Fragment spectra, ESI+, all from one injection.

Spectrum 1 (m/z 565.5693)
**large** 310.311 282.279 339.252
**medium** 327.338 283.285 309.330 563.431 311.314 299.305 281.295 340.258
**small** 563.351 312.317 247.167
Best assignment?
Tentatively N-[2-(hexadecanoylamino)ethyl]octadecanamide, CCCCCCCCCCCCCCCCCC(=O)NCCNC(=O)CCCCCCCCCCCCCCC or a related isomer (C36H72N2O2, [M+H]+). This scan alone may not settle the call. RT = 546 s.
Ranked candidates for C36H72N2O2 [M+H]+: N-[2-(hexadecanoylamino)ethyl]octadecanamide, CCCCCCCCCCCCCCCCCC(=O)NCCNC(=O)CCCCCCCCCCCCCCC: 0.68; none of these: 0.32
Fragment ions: 281.295: C18H37N2+; 282.279: C18H36NO+; 310.311: C20H40NO+; 327.338: C20H43N2O+

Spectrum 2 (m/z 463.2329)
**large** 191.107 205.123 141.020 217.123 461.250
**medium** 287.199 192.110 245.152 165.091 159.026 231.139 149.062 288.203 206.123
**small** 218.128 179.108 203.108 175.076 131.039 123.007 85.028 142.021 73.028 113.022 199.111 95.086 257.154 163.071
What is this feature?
Losses from the precursor: C6H8O6 to 287.199. Fragments with one fitting formula: 95.086 C7H11+, 73.028 C3H5O2+. RT = 361 s

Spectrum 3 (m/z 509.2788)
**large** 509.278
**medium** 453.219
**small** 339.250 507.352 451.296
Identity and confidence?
Best ion formula, uncertain: C29H43NaO4P+. This ion alone may not settle the call. RT = 497 s

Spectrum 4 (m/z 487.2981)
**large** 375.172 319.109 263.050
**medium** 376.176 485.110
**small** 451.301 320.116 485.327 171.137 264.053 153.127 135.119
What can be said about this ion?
Tentatively CC(C)(C)c1cc2c(c(C(C)(C)C)c1)OP(=O)(O)Oc1c(cc(C(C)(C)C)cc1C(C)(C)C)C2 (C29H43O4P, [M+H]+). RT = 502 s.
Ranked candidates for C29H43O4P [M+H]+: CC(C)(C)c1cc2c(c(C(C)(C)C)c1)OP(=O)(O)Oc1c(cc(C(C)(C)C)cc1C(C)(C)C)C2: 0.58; none of these: 0.42
Fragment ions: 153.127: C10H17O+; 319.109: C17H20O4P+; 375.172: C21H28O4P+

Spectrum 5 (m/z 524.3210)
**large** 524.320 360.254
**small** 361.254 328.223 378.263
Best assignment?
Best ion formula, uncertain: C28H46NO8+. RT = 295 s.
Fragment ions: 360.254: C22H34NO3+; 361.254: C26H33O+; 378.263: C22H36NO4+; 524.320: C28H46NO8+ precursor

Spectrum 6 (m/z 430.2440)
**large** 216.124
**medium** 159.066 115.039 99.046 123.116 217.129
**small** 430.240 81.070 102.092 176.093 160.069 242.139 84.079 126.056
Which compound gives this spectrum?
[M+H]+ of C21H35NO8, probably COC(=O)CCC(=O)OCCN1C(C)(C)CC(OC(=O)CCC(=O)OC)CC1(C)C. Class: Carboxylic acids and derivatives. RT = 239 s.
Ranked candidates for C21H35NO8 [M+H]+: COC(=O)CCC(=O)OCCN1C(C)(C)CC(OC(=O)CCC(=O)OC)CC1(C)C: 0.78; none of these: 0.22
Fragment ions: 81.070: C6H9+; 102.092: C5H12NO+; 115.039: C5H7O3+ from *C(=O)CCC(=O)OC; 123.116: C9H15+; 159.066: C7H11O4+ from *CCOC(=O)CCC(=O)OC; 216.124: C10H18NO4+; 242.139: C12H20NO4+; 430.240: C21H36NO8+ precursor

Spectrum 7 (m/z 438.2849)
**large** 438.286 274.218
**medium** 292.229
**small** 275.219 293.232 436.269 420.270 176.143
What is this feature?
Best ion formula, uncertain: C24H40NO6+. This scan alone may not settle the call. RT = 284 s

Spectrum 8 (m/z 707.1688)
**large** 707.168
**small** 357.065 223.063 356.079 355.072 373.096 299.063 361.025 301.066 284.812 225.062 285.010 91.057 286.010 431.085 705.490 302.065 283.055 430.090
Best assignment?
Reads as siloxane background ion. This scan alone may not settle the call. RT = 604 s

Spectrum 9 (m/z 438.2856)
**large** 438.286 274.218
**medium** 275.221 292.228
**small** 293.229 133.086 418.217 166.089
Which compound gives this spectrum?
Best ion formula, uncertain: C24H40NO6+. RT = 282 s.
Fragment ions: 274.218: C18H28NO+; 292.228: C18H30NO2+; 438.286: C24H40NO6+ precursor

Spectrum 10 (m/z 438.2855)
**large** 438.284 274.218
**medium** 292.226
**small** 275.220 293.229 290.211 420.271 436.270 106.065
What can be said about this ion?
Best ion formula, uncertain: C24H40NO6+. RT = 287 s

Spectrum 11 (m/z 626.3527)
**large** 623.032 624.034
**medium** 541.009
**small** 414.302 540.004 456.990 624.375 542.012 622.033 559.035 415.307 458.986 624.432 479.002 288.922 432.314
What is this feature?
Ion formula C32H52NO11+; adduct and structure open. Much of the strong signal is not assigned to this ion. RT = 323 s

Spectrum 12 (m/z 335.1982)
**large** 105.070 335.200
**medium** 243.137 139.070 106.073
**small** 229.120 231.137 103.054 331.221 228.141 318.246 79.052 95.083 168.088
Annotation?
Best ion formula, uncertain: C19H23N6+. The call may need more than this one scan. RT = 326 s.
Fragment ions: 103.054: C8H7+; 105.070: C8H9+; 229.120: C11H13N6+; 335.200: C19H23N6+ precursor

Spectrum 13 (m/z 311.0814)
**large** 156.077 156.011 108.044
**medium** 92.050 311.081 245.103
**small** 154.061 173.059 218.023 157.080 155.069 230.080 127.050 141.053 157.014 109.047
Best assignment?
[M+H]+ of C12H14N4O4S, probably Sulfadimethoxine, COc1cc(NS(=O)(=O)c2ccc(N)cc2)nc(OC)n1. RT = 266 s.
Ranked candidates for C12H14N4O4S [M+H]+: Sulfadimethoxine, COc1cc(NS(=O)(=O)c2ccc(N)cc2)nc(OC)n1: 0.79; sulphamoprine, COc1cc(OC)nc(NS(=O)(=O)c2ccc(N)cc2)n1: 0.09; Sulfadoxine, COc1ncnc(NS(=O)(=O)c2ccc(N)cc2)c1OC: 0.05; none of these: 0.07
Fragment ions: 92.050: C6H6N+ from *c1ccc(N)cc1; 108.044: C6H6NO+; 154.061: C6H8N3O2+ from *Nc1cc(OC)nc(OC)n1; 156.011: C6H6NO2S+ from *S(=O)(=O)c1ccc(N)cc1; 156.077: C6H10N3O2+ from *Nc1cc(OC)nc(OC)n1; 218.023: C6H8N3O4S+ from *S(=O)(=O)Nc1cc(OC)nc(OC)n1; 245.103: C12H13N4O2+; 311.081: C12H15N4O4S+ precursor

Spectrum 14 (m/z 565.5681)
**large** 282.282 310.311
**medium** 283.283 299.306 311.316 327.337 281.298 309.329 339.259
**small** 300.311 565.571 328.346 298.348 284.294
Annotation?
Ion formula C36H73N2O2+; adduct and structure open. This scan alone may not settle the call. RT = 554 s

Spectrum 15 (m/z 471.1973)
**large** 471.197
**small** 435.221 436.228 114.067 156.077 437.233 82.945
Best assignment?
Losses from the precursor: HCl to 435.221. Fragments with one fitting formula: 114.067 C4H8N3O+. RT = 228 s

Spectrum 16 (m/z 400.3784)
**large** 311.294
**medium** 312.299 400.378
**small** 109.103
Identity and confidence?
Best ion formula, uncertain: C24H50NO3+. RT = 497 s.
Fragment ions: 311.294: C20H39O2+; 400.378: C24H50NO3+ precursor

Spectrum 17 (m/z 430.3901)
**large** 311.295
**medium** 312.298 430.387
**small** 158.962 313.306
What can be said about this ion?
Tentatively bis(2-hydroxyethyl)-methyl-(2-octadecanoyloxyethyl)azanium, CCCCCCCCCCCCCCCCCC(=O)OCC[N+](C)(CCO)CCO or a related isomer (C25H52NO4, [M]+). RT = 484 s.
Ranked candidates: bis(2-hydroxyethyl)-methyl-(2-octadecanoyloxyethyl)azanium, CCCCCCCCCCCCCCCCCC(=O)OCC[N+](C)(CCO)CCO as [M]+: 0.62; 2-(2-prop-2-enoxyethoxy)ethyl octadecanoate, C=CCOCCOCCOC(=O)CCCCCCCCCCCCCCCCC as [M+NH4]+: 0.04; 2-[2-[2-(methylamino)ethoxy]ethoxy]ethyl octadecanoate, CCCCCCCCCCCCCCCCCC(=O)OCCOCCOCCNC as [M+H]+: 0.03; none of these: 0.31
Fragment ions: 311.295: C20H39O2+; 430.387: C25H52NO4+ precursor

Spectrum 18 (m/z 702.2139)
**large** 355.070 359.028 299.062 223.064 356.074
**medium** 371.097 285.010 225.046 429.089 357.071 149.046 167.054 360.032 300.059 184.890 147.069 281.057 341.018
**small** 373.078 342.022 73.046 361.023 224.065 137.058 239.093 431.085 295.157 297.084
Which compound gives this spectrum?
Reads as siloxane background ion. RT = 607 s

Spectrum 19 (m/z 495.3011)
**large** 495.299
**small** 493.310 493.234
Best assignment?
Ion formula C29H45NaO3P+; adduct and structure open. This ion alone may not settle the call. RT = 590 s

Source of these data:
Organism or sample type: Homo sapiens
Acquired on: maXis
Study design: Untargeted metabolomics of human fecal and plasma samples, a subset of two larger datasets, matched between the two sample types.
Preparation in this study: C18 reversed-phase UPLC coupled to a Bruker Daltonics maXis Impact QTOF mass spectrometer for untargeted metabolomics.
Method: C18 RP-UPLC, Bruker maXis Impact
Study: ONR Fecal match - ONR Plasma match
Accession: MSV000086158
